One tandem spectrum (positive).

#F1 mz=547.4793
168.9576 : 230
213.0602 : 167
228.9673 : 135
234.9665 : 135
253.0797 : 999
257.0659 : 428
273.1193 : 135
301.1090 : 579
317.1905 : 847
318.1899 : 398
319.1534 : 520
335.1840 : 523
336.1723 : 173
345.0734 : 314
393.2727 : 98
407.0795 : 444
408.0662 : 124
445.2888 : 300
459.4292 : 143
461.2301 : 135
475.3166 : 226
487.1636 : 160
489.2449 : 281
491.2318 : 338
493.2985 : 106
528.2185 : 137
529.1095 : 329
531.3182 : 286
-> Best ion formula, uncertain: C32H68O4P+. This scan alone may not settle the call. Much of the strong signal is not assigned to this ion. It comes off at 8.8 min.

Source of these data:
Sample origin: Fungi
Instrument: amaZon X
Preparation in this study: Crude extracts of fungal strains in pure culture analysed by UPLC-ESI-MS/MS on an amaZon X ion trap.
Study design: Crude extracts of many fungal strains isolated from plant root endosphere were profiled by UPLC-ESI-MS/MS for chemotaxonomy. Each run is a different strain in pure culture.
Sample: setting: root endosphere isolate; material: crude extract of pure fungal culture; method: UPLC-ESI-MS/MS, amaZon X
Title: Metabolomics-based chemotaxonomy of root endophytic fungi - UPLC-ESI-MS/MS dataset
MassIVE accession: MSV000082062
